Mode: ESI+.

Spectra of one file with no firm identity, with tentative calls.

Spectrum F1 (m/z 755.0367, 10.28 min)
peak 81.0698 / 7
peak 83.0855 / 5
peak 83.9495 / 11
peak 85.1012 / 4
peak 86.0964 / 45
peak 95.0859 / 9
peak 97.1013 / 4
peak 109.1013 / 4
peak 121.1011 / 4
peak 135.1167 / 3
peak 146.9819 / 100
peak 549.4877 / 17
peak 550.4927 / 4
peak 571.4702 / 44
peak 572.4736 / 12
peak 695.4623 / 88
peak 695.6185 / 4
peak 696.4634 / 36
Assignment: Small ions: 95.0859 C7H11+, 86.0964 C5H12N+, 81.0698 C6H9+.

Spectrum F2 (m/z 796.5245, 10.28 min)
peak 162.9558 / 9 C2H5KO4P+
peak 737.4511 / 32 C39H71KO8P+ loss of C3H9N
peak 796.5132 / 100
Assignment: Likely the lipid PC 34:2 (C42H80NO8P, [M+K]+). This ion alone may not settle the call.

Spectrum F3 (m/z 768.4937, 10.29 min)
peak 86.0964 / 15 C5H12N+
peak 146.9818 / 13
peak 162.9559 / 12 C2H5KO4P+
peak 709.4215 / 35 C37H67KO8P+ loss of C3H9N
peak 754.5352 / 27
peak 755.5371 / 10
peak 768.4954 / 100 C40H76KNO8P+ (precursor)
Assignment: Ion formula probably C40H76KNO8P+. This ion alone may not settle the call.

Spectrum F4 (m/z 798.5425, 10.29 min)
peak 86.0964 / 39 C5H12N+
peak 162.9558 / 27 C2H5KO4P+
peak 739.4671 / 100 C39H73KO8P+ loss of C3H9N
peak 740.4714 / 9
peak 798.5419 / 93 C42H82KNO8P+ (precursor)
Assignment: A weak lead: PC 34:1, C42H82NO8P, [M+K]+.

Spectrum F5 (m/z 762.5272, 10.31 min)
peak 184.0733 / 30 C5H15NO4P+
peak 577.5186 / 100 C37H69O4+ loss of C3H8NO6P
Assignment: Ion C40H77NO10P+, likely [M+H]+ of C40H76NO10P; structure open. Likely class: Glycerophospholipids.

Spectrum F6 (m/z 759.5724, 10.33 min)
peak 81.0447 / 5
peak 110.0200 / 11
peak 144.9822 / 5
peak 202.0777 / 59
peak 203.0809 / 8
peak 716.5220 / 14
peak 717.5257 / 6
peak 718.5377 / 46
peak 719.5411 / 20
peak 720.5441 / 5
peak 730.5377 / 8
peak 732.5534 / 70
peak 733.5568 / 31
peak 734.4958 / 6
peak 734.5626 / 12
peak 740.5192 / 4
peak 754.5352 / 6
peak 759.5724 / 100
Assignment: [M+H]+ of PC 34:2, C42H80NO8P. The selected precursor is its M+1 isotope peak.

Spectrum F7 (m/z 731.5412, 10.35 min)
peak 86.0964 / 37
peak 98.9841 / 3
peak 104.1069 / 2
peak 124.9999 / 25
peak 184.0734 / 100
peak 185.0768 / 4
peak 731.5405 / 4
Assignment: Composition C40H77NO8P+; not identified further. The selected precursor is its M+1 isotope peak.

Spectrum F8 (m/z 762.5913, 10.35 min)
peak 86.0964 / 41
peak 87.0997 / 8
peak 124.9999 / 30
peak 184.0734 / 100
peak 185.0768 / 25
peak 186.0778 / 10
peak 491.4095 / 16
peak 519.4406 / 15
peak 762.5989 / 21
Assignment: Likely the lipid PC 34:1 (C42H82NO8P, [M+H]+). The selected precursor is its M+2 isotope peak.

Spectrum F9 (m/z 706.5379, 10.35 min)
peak 86.0964 / 7 C5H12N+
peak 184.0734 / 100 C5H15NO4P+
peak 706.5380 / 72 C38H77NO8P+ (precursor)
Assignment: [M+H]+ of PC 30:0, C38H76NO8P.

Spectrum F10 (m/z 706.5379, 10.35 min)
peak 86.0965 / 8 C5H12N+
peak 184.0735 / 100 C5H15NO4P+
peak 706.5378 / 64 C38H77NO8P+ (precursor)
Assignment: [M+H]+ of PC 30:0, C38H76NO8P.

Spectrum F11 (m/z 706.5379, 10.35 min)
peak 86.0964 / 8 C5H12N+
peak 184.0734 / 100 C5H15NO4P+
peak 706.5377 / 67 C38H77NO8P+ (precursor)
Assignment: [M+H]+ of PC 30:0, C38H76NO8P.

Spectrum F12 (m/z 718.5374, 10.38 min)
peak 577.5178 / 100 C37H69O4+ loss of C2H8NO4P
peak 578.5220 / 8
peak 718.5370 / 31 C39H77NO8P+ (precursor)
Assignment: Composition C39H77NO8P+; not identified further. This scan alone may not settle the call.

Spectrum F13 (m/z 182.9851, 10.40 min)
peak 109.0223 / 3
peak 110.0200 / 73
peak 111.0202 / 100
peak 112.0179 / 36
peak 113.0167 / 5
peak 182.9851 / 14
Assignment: Reads as inorganic or metal-containing ion. This scan alone may not settle the call.

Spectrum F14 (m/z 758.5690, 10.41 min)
peak 86.0965 / 9 C5H12N+
peak 184.0735 / 100 C5H15NO4P+
peak 758.5681 / 82 C42H81NO8P+ (precursor)
Assignment: [M+H]+ of PC 34:2, C42H80NO8P. This scan alone may not settle the call.

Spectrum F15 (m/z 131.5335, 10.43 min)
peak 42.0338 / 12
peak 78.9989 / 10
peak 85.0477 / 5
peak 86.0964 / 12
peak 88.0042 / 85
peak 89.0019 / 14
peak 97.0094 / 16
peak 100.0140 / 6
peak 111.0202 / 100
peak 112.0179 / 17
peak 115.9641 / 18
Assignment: Not annotated.

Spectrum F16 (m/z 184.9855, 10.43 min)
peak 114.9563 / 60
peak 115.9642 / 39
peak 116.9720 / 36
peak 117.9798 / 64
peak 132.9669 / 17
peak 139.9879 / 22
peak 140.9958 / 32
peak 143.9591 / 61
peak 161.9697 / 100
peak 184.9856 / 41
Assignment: Reads as inorganic or metal-containing ion.

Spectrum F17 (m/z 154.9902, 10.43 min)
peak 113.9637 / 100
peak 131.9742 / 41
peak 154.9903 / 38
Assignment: Reads as inorganic or metal-containing ion.

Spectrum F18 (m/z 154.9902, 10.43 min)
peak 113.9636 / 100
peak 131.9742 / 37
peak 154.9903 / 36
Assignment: Reads as inorganic or metal-containing ion.

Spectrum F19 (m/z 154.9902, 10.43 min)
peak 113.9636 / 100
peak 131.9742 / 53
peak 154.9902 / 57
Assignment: Reads as inorganic or metal-containing ion.

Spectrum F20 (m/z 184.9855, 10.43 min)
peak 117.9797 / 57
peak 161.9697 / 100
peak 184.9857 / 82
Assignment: Reads as inorganic or metal-containing ion. This scan alone may not settle the call.

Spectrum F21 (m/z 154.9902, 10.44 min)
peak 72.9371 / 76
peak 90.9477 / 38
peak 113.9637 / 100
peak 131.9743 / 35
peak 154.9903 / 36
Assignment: Reads as inorganic or metal-containing ion.

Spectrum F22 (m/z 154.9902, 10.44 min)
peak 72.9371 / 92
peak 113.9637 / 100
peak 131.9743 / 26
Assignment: Reads as inorganic or metal-containing ion.

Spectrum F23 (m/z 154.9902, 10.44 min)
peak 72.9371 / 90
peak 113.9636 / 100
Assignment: Reads as inorganic or metal-containing ion. This scan alone may not settle the call.

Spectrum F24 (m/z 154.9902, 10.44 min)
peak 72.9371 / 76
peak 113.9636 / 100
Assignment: Reads as inorganic or metal-containing ion. This scan alone may not settle the call.

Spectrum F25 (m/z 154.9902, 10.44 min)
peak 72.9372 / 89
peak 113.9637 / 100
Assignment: Reads as inorganic or metal-containing ion. This scan alone may not settle the call.
